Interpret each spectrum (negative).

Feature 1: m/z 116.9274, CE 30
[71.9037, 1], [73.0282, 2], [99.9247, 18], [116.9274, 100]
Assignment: Likely inorganic or metal-containing ion. This scan alone may not settle the call. Observed at 861 s.

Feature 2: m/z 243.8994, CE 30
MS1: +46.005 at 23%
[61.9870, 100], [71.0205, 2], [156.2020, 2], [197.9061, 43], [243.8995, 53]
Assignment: Likely inorganic or metal-containing ion. Observed at 866 s.

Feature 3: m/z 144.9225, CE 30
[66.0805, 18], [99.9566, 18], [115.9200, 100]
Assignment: Likely inorganic or metal-containing ion. Observed at 868 s.

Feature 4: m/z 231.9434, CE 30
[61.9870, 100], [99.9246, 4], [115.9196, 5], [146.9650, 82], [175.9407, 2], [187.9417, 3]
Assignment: Likely inorganic or metal-containing ion. Observed at 861 s.

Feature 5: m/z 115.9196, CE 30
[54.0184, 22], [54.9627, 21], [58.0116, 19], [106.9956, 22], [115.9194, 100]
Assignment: Likely inorganic or metal-containing ion. This scan alone may not settle the call. Observed at 868 s.

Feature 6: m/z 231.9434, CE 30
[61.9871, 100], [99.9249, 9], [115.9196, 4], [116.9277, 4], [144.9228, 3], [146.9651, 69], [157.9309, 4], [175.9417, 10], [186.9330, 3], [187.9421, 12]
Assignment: Likely inorganic or metal-containing ion. Observed at 871 s.

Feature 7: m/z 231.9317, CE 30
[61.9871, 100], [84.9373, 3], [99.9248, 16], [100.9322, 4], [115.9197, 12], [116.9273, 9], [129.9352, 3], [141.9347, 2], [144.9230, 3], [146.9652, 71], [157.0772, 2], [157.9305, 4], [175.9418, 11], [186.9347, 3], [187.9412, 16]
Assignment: Likely inorganic or metal-containing ion. The spectrum may be mixed. Observed at 873 s.

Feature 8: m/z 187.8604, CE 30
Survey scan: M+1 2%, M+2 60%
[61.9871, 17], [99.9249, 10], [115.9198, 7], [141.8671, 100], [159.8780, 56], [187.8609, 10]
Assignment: Likely inorganic or metal-containing ion. Observed at 872 s.

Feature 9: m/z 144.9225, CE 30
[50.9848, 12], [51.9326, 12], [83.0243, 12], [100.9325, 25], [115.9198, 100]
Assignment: Likely inorganic or metal-containing ion. This scan alone may not settle the call. Observed at 872 s.

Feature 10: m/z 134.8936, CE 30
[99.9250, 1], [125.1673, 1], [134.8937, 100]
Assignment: Likely inorganic or metal-containing ion. This scan alone may not settle the call. Observed at 869 s.

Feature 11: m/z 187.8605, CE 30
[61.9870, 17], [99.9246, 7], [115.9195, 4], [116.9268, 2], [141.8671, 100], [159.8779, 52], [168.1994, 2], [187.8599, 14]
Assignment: Likely inorganic or metal-containing ion. Observed at 862 s.

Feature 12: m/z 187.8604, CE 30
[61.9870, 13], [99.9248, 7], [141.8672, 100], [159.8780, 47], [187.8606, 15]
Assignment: Likely inorganic or metal-containing ion. Observed at 865 s.

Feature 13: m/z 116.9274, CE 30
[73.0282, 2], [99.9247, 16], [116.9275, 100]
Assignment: Likely inorganic or metal-containing ion. This scan alone may not settle the call. Observed at 868 s.

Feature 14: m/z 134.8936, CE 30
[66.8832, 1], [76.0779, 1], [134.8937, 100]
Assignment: Likely inorganic or metal-containing ion. This scan alone may not settle the call. Observed at 862 s.

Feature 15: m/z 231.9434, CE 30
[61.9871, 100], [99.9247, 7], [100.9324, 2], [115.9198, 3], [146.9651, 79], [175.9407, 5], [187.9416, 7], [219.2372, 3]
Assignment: Likely inorganic or metal-containing ion. Observed at 864 s.

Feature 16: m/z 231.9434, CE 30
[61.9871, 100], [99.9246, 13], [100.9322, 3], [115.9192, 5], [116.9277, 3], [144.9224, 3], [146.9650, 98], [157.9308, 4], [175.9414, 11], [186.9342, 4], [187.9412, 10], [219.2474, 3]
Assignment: Likely inorganic or metal-containing ion. Observed at 868 s.

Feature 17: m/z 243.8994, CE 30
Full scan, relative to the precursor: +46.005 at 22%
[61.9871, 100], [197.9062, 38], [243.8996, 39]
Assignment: Likely inorganic or metal-containing ion. Observed at 863 s.

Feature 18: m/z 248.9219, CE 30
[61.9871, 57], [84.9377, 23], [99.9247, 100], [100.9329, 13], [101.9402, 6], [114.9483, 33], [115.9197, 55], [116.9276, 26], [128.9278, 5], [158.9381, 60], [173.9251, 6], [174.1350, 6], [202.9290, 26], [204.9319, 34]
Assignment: Likely inorganic or metal-containing ion. Observed at 868 s.

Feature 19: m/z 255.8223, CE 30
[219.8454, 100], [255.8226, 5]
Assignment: Likely inorganic or metal-containing ion. Observed at 874 s.

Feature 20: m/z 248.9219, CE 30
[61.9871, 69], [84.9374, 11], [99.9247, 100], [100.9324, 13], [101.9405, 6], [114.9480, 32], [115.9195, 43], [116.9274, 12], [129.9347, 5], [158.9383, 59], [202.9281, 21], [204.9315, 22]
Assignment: Likely inorganic or metal-containing ion. Observed at 865 s.

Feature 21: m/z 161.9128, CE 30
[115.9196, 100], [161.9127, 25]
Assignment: Likely inorganic or metal-containing ion. Observed at 860 s.

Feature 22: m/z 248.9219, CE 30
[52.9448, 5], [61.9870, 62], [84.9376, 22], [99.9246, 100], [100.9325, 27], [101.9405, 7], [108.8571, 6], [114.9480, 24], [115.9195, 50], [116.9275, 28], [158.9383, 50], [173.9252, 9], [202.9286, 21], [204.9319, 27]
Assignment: Likely inorganic or metal-containing ion. Observed at 861 s.

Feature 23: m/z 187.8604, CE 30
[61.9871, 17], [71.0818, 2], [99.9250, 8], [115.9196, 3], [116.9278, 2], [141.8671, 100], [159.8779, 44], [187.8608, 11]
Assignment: Likely inorganic or metal-containing ion. Observed at 868 s.

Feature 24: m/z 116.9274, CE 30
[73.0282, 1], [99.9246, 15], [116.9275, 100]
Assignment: Likely inorganic or metal-containing ion. This scan alone may not settle the call. Observed at 864 s.

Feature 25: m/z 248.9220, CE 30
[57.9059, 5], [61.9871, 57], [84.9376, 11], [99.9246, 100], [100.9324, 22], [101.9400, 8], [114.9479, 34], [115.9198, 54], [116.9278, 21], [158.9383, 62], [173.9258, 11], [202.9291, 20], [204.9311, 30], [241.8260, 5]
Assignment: Likely inorganic or metal-containing ion. Observed at 871 s.

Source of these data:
Source: Arabidopsis thaliana
Instrument: Thermo Q Exactive HF hybrid Orbitrap
Material: plant tissue
Method: HILIC amide, negative mode
Study: Arabidopsis Nit1 knockout metabolomics
